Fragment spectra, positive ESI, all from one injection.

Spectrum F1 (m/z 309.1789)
[309.179] 994 = precursor, [210.129] 50, [209.127] 1000 = C11H17N2O2+, [147.090] 183 = C9H11N2+, [139.036] 41, [136.073] 41, [129.101] 112 = C6H13N2O+, [120.079] 106 = C8H10N+, [116.070] 92 = C5H10NO2+, [110.069] 43, [109.074] 55 = C6H9N2+, [101.058] 95 = C5H9O2+, [84.080] 123 = C5H10N+, [83.046] 47, [70.065] 47 = C4H8N+
ID: Best ion formula, uncertain: C16H25N2O4+. Retention time: 2.6 min.

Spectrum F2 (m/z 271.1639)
[271.164] 1000 = precursor, [227.118] 53, [205.092] 72, [179.115] 71 = C10H15N2O+, [178.083] 429, [160.073] 62, [154.084] 109 = C8H12NO2+, [136.074] 294 = C8H10NO+, [134.094] 226 = C9H12N+, [108.042] 57, [94.064] 138 = C6H8N+, [84.081] 64 = C5H10N+
ID: Best ion formula, uncertain: C13H23N2O4+. Retention time: 1.8 min.

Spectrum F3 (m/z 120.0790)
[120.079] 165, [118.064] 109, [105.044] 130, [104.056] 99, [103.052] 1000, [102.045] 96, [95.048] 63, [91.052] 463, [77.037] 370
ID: Precursor loses NH3 to 103.052. Low-mass fragments fit 118.064 C8H8N+, 103.052 C8H7+, 91.052 C7H7+, 77.037 C6H5+. Retention time: 0.4 min.

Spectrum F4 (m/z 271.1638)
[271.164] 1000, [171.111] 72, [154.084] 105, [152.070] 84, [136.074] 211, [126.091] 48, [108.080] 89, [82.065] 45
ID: Formula candidates: C13H23N2O4+, score 0.78. If right, neutral C13H22N2O4, [M+H]+. Under C13H23N2O4+: assigned ions: 171.111 C8H15N2O2+, 154.084 C8H12NO2+, 136.074 C8H10NO+, 126.091 C7H12NO+, 108.080 C7H10N+, 82.065 C5H8N+. Retention time: 1.7 min.

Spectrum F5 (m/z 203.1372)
[186.086] 46, [158.118] 88, [157.143] 51, [156.135] 95, [146.094] 50, [145.073] 67, [134.061] 51, [132.099] 226, [132.079] 60 = C9H10N+, [107.070] 45, [100.074] 68 = C5H10NO+, [86.095] 1000 = C5H12N+, [84.078] 87, [69.069] 63 = C5H9+
ID: Likely formula C9H18N2O3 ([M+H]+, ion C9H19N2O3+). Likely class: Carboxylic acids and derivatives. This scan alone may not settle the call. Retention time: 0.5 min.
Chance of each structure for C9H18N2O3 [M+H]+: Ala-Ile, CCC(C)C(NC(=O)C(C)N)C(=O)O (0.12) | Ala-Leu, CC(C)CC(NC(=O)C(C)N)C(=O)O (0.04) | not listed (0.84)

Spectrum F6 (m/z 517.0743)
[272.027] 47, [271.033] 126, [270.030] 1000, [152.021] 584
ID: Best ion formula, uncertain: C16H20F2N6NaO6S2+. Likely class: Nucleoside and nucleotide analogues. Retention time: 0.6 min.

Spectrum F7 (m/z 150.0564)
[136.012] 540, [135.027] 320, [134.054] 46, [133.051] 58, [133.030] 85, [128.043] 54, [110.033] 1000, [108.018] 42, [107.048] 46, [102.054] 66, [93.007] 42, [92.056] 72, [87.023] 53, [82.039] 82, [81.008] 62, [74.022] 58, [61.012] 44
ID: Best ion formula, uncertain: C5H12NO2S+. Much of the strong signal is not assigned to this ion. Retention time: 0.3 min.

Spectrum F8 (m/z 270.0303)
[270.029] 197 = precursor, [169.097] 57, [166.090] 47, [164.069] 41, [153.022] 77, [152.021] 1000 = C4H4FN3NaO+, [151.082] 53, [150.052] 57, [132.080] 42, [126.088] 42, [123.044] 62 = C4H8FO3+, [116.070] 87 = C5H10NO2+, [86.096] 42, [84.078] 107
ID: [M+Na]+ of C8H10FN3O3S; best candidate, uncertain: Emtricitabine, Nc1nc(=O)n(C2CSC(CO)O2)cc1F. Likely class: Nucleoside and nucleotide analogues. Retention time: 0.6 min.
Chance of each structure for C8H10FN3O3S [M+Na]+: Emtricitabine, Nc1nc(=O)n(C2CSC(CO)O2)cc1F (0.58) | not listed (0.42)

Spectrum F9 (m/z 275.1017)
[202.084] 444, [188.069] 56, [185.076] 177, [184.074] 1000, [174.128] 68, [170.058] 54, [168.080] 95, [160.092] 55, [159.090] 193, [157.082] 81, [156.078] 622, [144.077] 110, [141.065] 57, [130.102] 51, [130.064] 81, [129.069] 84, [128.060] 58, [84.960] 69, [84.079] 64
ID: Formula candidates: C14H15N2O4+, score 0.89. If right, neutral C14H14N2O4, [M+H]+. Under C14H15N2O4+: fragment formulas: 202.084 C12H12NO2+, 188.069 C11H10NO2+, 184.074 C12H10NO+, 170.058 C11H8NO+, 159.090 C10H11N2+, 156.078 C11H10N+, 141.065 C6H9N2O2+, 130.064 C9H8N+, 129.069 C10H9+, 84.079 C5H10N+. Retention time: 1.4 min.

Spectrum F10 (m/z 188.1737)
[188.172] 54 = precursor, [171.148] 173 = C9H19N2O+, [140.079] 45, [139.999] 53, [130.084] 76, [121.989] 71, [114.087] 112, [114.064] 59, [112.111] 103 = C7H14N+, [109.074] 41, [100.074] 1000 = C5H10NO+ from *CCCNC(C)=O, [85.083] 59, [84.079] 568 = C5H10N+, [72.079] 602 = C4H10N+ from *CCCCN, [72.043] 58 = C3H6NO+
ID: Likely N1-Acetylspermidine, CC(=O)NCCCNCCCCN (C9H21N3O, [M+H]+). Likely class: Carboximidic acids and derivatives. Retention time: 0.2 min.
Chance of each structure for C9H21N3O [M+H]+: N1-Acetylspermidine, CC(=O)NCCCNCCCCN (0.85) | not listed (0.15)

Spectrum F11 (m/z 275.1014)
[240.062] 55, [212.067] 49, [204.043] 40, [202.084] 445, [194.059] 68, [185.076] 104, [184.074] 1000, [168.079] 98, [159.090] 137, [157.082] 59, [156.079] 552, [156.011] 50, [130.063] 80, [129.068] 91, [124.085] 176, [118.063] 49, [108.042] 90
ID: Formula candidates: C14H15N2O4+, score 0.56. If right, neutral C14H14N2O4, [M+H]+. Under C14H15N2O4+: assigned ions: 240.062 C14H10NO3+, 212.067 C13H10NO2+, 202.084 C12H12NO2+, 194.059 C13H8NO+, 184.074 C12H10NO+, 168.079 C12H10N+, 159.090 C10H11N2+, 156.079 C11H10N+, 129.068 C10H9+, 118.063 C8H8N+, 108.042 C6H6NO+. Retention time: 2.5 min.

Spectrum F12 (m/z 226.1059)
[226.106] 613 = precursor, [215.091] 59, [208.093] 166, [207.114] 50, [190.089] 76, [163.077] 48, [160.111] 50, [154.085] 53 = C8H12NO2+, [152.068] 182, [146.057] 71, [138.088] 90, [138.054] 82 = C7H8NO2+, [136.072] 117, [134.060] 101, [127.036] 253, [126.054] 1000 = C6H8NO2+, [124.074] 92 = C7H10NO+, [121.074] 52, [120.079] 98 = C8H10N+, [116.067] 68, [110.060] 68 = C6H8NO+, [108.082] 72, [101.057] 67, [84.079] 171 = C5H10N+, [83.046] 57, [70.064] 55 = C4H8N+
ID: Likely formula C11H15NO4 ([M+H]+, ion C11H16NO4+). Retention time: 0.7 min.

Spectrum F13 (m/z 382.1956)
[311.154] 58, [295.161] 57 = C15H23N2O4+, [201.124] 62, [198.124] 66 = C14H16N+, [190.080] 100 = C6H12N3O4+, [187.143] 61 = C9H19N2O2+, [182.082] 120 = C12H10N2+•, [175.035] 78, [174.132] 102, [173.127] 1000 = C8H17N2O2+, [165.052] 103 = C9H9O3+, [144.098] 54, [137.072] 58, [136.073] 602, [130.084] 85 = C6H12NO2+, [129.101] 191 = C6H13N2O+, [128.103] 105, [123.045] 104, [120.081] 56, [116.069] 54 = C5H10NO2+, [110.070] 77 = C5H8N3+, [91.051] 71, [87.055] 109 = C3H7N2O+, [86.096] 323 = C5H12N+, [84.078] 57, [84.044] 55 = C4H6NO+, [70.064] 65 = C4H8N+
ID: Likely formula C18H27N3O6 ([M+H]+, ion C18H28N3O6+). Likely class: Polypeptides. Retention time: 2.4 min.
Chance of each structure for C18H27N3O6 [M+H]+: Ser-Leu-Tyr, CC(C)CC(NC(=O)C(N)CO)C(=O)NC(Cc1ccc(O)cc1)C(=O)O (0.30) | Ser-Ile-Tyr, CCC(C)C(NC(=O)C(N)CO)C(=O)NC(Cc1ccc(O)cc1)C(=O)O (0.12) | not listed (0.58)

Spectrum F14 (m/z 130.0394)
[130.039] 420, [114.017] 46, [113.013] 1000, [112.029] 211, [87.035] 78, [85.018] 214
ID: Precursor loses NH3 to 113.013, CH3NO to 85.018. Formula candidates: C7H4N3+, score 0.16. Retention time: 0.6 min.

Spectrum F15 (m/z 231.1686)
[229.085] 85, [166.119] 50, [132.100] 81 = C6H14NO2+, [116.067] 107, [114.063] 50, [86.095] 1000 = C5H12N+, [73.083] 74, [72.080] 669 = C4H10N+, [70.064] 46 = C4H8N+
ID: Tentatively ValylIsoleucine, CCC(C)C(NC(=O)C(N)C(C)C)C(=O)O or a related isomer (C11H22N2O3, [M+H]+). Likely class: Carboxylic acids and derivatives. Retention time: 0.8 min.

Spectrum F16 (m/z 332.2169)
[201.119] 49, [188.147] 49, [187.139] 134, [183.079] 43, [174.128] 119, [173.126] 1000 = C8H17N2O2+, [136.074] 69 = C8H10NO+, [129.098] 103, [128.105] 258 = C7H14NO+, [121.083] 144, [120.080] 134 = C8H10N+, [112.112] 66, [110.094] 65, [101.068] 221, [86.096] 53 = C5H12N+, [74.058] 69 = C3H8NO+, [72.079] 156 = C4H10N+
ID: Likely formula C15H29N3O5 ([M+H]+, ion C15H30N3O5+). Likely class: Carboxylic acids and derivatives. Retention time: 2.2 min.
Chance of each structure for C15H29N3O5 [M+H]+: Thr-Val-Ile, CCC(C)C(NC(=O)C(NC(=O)C(N)C(C)O)C(C)C)C(=O)O (0.19) | Thr-Val-Leu, CC(C)CC(NC(=O)C(NC(=O)C(N)C(C)O)C(C)C)C(=O)O (0.17) | not listed (0.64)

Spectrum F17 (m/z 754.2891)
[479.184] 128, [294.116] 49 = C11H20NO8+, [277.110] 167, [276.106] 1000 = C11H18NO7+, [204.085] 90 = C8H14NO5+, [186.074] 416 = C8H12NO4+, [168.064] 321 = C8H10NO3+, [144.064] 108 = C6H10NO3+, [139.056] 70, [138.053] 490 = C7H8NO2+, [126.053] 218 = C6H8NO2+
ID: Tentatively CC(=O)NC1C(OC2C(CO)OC(O)C(NC(C)=O)C2OC(C)C(=O)O)OC(CO)C(OC2OC(CO)C(O)C(OC(C)C(=O)O)C2NC(C)=O)C1O or a related isomer (C30H49N3O20, [M+H-H2O]+). Likely class: Organooxygen compounds. Retention time: 1.0 min.
Chance of each structure for C30H49N3O20 [M+H-H2O]+: CC(=O)NC1C(OC2C(CO)OC(O)C(NC(C)=O)C2OC(C)C(=O)O)OC(CO)C(OC2OC(CO)C(O)C(OC(C)C(=O)O)C2NC(C)=O)C1O (0.23) | not listed (0.77)

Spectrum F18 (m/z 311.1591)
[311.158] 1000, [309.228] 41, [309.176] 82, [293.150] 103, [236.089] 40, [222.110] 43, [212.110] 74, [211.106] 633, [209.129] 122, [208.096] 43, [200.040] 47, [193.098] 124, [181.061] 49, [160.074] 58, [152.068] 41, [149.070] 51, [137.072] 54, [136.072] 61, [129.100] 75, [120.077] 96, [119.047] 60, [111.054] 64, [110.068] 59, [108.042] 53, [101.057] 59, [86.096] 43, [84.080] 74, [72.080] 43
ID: Low-mass fragments fit 111.054 C5H7N2O+, 86.096 C5H12N+, 84.080 C5H10N+, 72.080 C4H10N+. Retention time: 2.5 min.

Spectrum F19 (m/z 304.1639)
[287.140] 53, [246.165] 50, [188.071] 166, [181.108] 73, [180.099] 233 = C10H14NO2+, [170.059] 184 = C11H8NO+, [160.093] 135, [160.075] 45, [159.090] 1000 = C10H11N2+, [146.058] 141 = C9H8NO+, [144.078] 261 = C10H10N+, [143.066] 42, [142.062] 59, [133.083] 78, [132.078] 425 = C9H10N+, [130.064] 155 = C9H8N+, [129.100] 66 = C6H13N2O+, [127.086] 53 = C6H11N2O+, [120.078] 47 = C8H10N+, [110.069] 44 = C5H8N3+, [98.059] 93 = C5H8NO+, [86.095] 75 = C5H12N+, [84.078] 147
ID: Tentatively tryptophylvaline, CC(C)C(NC(=O)C(N)Cc1c[nH]c2ccccc12)C(=O)O or a related isomer (C16H21N3O3, [M+H]+). Likely class: Carboxylic acids and derivatives. Retention time: 2.5 min.
Chance of each structure for C16H21N3O3 [M+H]+: tryptophylvaline, CC(C)C(NC(=O)C(N)Cc1c[nH]c2ccccc12)C(=O)O (0.69) | not listed (0.31)

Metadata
Sample origin: Homo sapiens
Acquired on: maXis
Preparation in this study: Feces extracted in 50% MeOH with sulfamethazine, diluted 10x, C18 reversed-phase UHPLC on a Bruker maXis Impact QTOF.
This injection: method: C18 RP-UHPLC, Bruker maXis Impact; extract: 50% methanol; treatment: no buffer; clinical group: HIV infection with opioid and methamphetamine addiction; material: feces
Dataset: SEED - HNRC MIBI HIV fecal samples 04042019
Keywords: CMI, SEED, HIV, fecal, Human
